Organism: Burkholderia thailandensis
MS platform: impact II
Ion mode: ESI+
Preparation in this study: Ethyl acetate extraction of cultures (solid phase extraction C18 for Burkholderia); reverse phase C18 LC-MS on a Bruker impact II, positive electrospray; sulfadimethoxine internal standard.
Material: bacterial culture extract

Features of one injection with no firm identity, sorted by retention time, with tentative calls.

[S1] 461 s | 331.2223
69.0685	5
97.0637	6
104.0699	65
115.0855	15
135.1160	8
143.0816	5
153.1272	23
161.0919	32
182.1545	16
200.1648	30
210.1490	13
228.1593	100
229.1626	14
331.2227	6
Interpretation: Tentative composition C16H31N2O5+. Confidence 0.69.
Ranked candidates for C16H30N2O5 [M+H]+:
  CCCCCCCC(O)CC(=O)NCC(=O)NC(CC)C(=O)O (in silico) 0.12
  other 0.88
Peaks:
  97.0637 = C6H9O+
  104.0699 = C4H10NO2+
  115.0855 = C5H11N2O+
  135.1160 = C10H15+
  143.0816 = C6H11N2O2+
  153.1272 = C10H17O+
  161.0919 = C6H13N2O3+
  200.1648 = C11H22NO2+
  210.1490 = C12H20NO2+
  228.1593 = C12H22NO3+
  331.2227 = C16H31N2O5+ (precursor)

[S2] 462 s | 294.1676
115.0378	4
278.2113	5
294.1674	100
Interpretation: The ion is C14H25NNaO4+. Another ion of the same compound would help confirm this.

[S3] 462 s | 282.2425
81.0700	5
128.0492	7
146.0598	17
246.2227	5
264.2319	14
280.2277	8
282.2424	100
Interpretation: The ion is C17H32NO2+.

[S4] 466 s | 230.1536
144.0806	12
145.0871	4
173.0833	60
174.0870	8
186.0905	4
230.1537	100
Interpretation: [M+H]+ of C15H19NO; best candidate, uncertain: 3-Methyl-2-pentyl-1H-quinolin-4-one, CCCCCc1[nH]c2ccccc2c(=O)c1C. Likely class: Quinolines and derivatives. Confidence 0.62.
Ranked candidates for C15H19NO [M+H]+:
  3-Methyl-2-pentyl-1H-quinolin-4-one, CCCCCc1[nH]c2ccccc2c(=O)c1C 0.62
  1-Methyl-2-pentyl-4(1H)-quinolinone, CCCCCc1cc(=O)c2ccccc2n1C 0.04
  2-methyl-3-pentyl-1H-quinolin-4-one, CCCCCc1c(C)[nH]c2ccccc2c1=O 0.04
  other 0.30
Peaks:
  144.0806 = C10H10N+
  173.0833 = C11H11NO+•
  186.0905 = C12H12NO+
  230.1537 = C15H20NO+ (precursor)

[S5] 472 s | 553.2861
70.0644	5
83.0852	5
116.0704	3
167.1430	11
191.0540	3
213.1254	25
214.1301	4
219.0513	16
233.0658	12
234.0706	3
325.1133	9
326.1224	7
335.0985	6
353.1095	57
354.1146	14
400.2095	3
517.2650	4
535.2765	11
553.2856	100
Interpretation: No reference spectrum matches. Ranked ion formulas (unconfirmed): C26H41N4O9+ 0.41. Small ions: 167.1430 C11H19O+, 116.0704 C5H10NO2+, 83.0852 C6H11+, 70.0644 C4H8N+.

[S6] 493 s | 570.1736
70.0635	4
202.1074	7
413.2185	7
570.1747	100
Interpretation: The ion is C23H37N3NaO6S3+. Another ion of the same compound would help confirm this.

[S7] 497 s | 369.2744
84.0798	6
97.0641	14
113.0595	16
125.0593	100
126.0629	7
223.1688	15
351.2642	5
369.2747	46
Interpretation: Ion C20H37N2O4+, likely [M+H]+ of C20H36N2O4; structure open. Confidence 0.77.
Peaks:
  84.0798 = C5H10N+
  97.0641 = C6H9O+
  113.0595 = C6H9O2+
  125.0593 = C7H9O2+
  223.1688 = C14H23O2+
  351.2642 = C20H35N2O3+
  369.2747 = C20H37N2O4+ (precursor)

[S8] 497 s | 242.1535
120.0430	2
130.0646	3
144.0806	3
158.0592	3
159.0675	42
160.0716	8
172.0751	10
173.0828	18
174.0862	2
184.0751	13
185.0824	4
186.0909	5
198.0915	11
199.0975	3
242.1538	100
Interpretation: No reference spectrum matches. Ranked ion formulas (unconfirmed): C16H20NO+ 0.96. The first would be C16H19NO as [M+H]+. Assuming C16H20NO+: assigned ions: 198.0915 C13H12NO+, 186.0909 C12H12NO+, 184.0751 C12H10NO+, 172.0751 C11H10NO+, 158.0592 C10H8NO+, 144.0806 C10H10N+, 130.0646 C9H8N+. Mass differences fit C4H8 to 186.0909.

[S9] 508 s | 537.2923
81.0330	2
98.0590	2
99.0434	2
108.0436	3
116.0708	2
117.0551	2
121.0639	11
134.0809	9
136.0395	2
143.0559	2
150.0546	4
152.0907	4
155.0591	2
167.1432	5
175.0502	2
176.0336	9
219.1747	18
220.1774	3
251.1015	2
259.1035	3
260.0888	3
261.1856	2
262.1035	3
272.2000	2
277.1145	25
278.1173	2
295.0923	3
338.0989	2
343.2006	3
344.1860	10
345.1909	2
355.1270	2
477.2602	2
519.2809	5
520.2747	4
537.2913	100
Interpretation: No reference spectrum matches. No formula scored well. Mass differences fit H2O to 519.2809. Small ions: 134.0809 C5H12NO3+, 121.0639 C8H9O+, 116.0708 C5H10NO2+, 108.0436 C6H6NO+, 99.0434 C5H7O2+, 81.0330 C5H5O+.

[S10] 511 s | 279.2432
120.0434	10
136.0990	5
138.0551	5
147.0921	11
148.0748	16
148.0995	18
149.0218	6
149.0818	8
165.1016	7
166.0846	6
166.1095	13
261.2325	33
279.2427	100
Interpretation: Ion C17H31N2O+, likely [M+H]+ of C17H30N2O; structure open. Confidence 0.72.
Peaks:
  120.0434 = C7H6NO+
  136.0990 = C8H12N2+•
  147.0921 = C9H11N2+
  148.0748 = C9H10NO+
  148.0995 = C9H12N2+•
  165.1016 = C9H13N2O+
  166.1095 = C9H14N2O+•
  261.2325 = C17H29N2+
  279.2427 = C17H31N2O+ (precursor)

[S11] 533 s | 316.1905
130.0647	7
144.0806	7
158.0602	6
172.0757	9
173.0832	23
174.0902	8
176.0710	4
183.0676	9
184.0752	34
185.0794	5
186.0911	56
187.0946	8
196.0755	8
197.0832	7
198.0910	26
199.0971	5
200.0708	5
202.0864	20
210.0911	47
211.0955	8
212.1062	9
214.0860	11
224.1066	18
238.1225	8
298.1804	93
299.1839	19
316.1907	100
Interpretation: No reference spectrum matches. No formula scored well. Mass differences fit H2O to 298.1804. Small ions: 144.0806 C10H10N+, 130.0647 C9H8N+.

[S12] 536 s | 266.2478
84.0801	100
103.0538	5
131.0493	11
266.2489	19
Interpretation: The ion is C17H32NO+. This scan alone may not settle the call. Confidence 0.94.
Peaks:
  84.0801 = C5H10N+
  103.0538 = C8H7+
  266.2489 = C17H32NO+ (precursor)

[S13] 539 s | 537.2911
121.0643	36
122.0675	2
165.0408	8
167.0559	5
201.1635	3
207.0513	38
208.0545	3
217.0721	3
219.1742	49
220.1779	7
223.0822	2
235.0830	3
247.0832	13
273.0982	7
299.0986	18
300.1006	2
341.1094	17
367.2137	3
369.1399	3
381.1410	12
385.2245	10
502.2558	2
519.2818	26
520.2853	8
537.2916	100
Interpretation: Ion C26H41N4O8+, likely [M+H]+ of C26H40N4O8; structure open. Confidence 0.72.
Peaks:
  121.0643 = C8H9O+
  165.0408 = C6H5N4O2+
  167.0559 = C6H7N4O2+
  201.1635 = C15H21+
  207.0513 = C8H7N4O3+
  217.0721 = C10H9N4O2+
  219.1742 = C15H23O+
  223.0822 = C9H11N4O3+
  247.0832 = C13H13NO4+•
  273.0982 = C13H13N4O3+
  299.0986 = C11H15N4O6+
  341.1094 = C15H19NO8+•
  369.1399 = C15H21N4O7+
  381.1410 = C18H23NO8+•
  385.2245 = C23H31NO4+•
  537.2916 = C26H41N4O8+ (precursor)

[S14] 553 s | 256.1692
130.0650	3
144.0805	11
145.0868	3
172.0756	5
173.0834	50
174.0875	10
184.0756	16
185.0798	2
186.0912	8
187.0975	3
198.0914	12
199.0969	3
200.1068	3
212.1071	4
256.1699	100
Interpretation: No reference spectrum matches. Ranked ion formulas (unconfirmed): C17H22NO+ 0.92. The first would be C17H21NO as [M+H]+. Assuming C17H22NO+: fragments: 212.1071 C14H14NO+, 200.1068 C13H14NO+, 198.0914 C13H12NO+, 186.0912 C12H12NO+, 184.0756 C12H10NO+, 172.0756 C11H10NO+, 144.0805 C10H10N+, 130.0650 C9H8N+.

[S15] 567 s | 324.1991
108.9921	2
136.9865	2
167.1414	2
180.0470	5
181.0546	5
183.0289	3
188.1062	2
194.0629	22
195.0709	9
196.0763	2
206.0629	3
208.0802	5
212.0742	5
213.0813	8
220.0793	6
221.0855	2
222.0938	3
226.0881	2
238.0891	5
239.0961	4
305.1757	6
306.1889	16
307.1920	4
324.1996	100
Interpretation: Tentative composition C18H30NO2S+. Confidence 0.72.
Peaks:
  180.0470 = C9H10NOS+
  181.0546 = C9H11NOS+•
  188.1062 = C12H14NO+
  194.0629 = C10H12NOS+
  195.0709 = C10H13NOS+•
  212.0742 = C10H14NO2S+
  213.0813 = C10H15NO2S+•
  222.0938 = C12H16NOS+
  226.0881 = C11H16NO2S+
  238.0891 = C12H16NO2S+
  239.0961 = C12H17NO2S+•
  324.1996 = C18H30NO2S+ (precursor)

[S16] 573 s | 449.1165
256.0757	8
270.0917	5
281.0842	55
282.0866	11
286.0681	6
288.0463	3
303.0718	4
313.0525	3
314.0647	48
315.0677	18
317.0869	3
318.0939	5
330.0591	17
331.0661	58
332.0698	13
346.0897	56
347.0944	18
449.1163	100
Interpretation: Tentative composition C24H21N2O5S+.
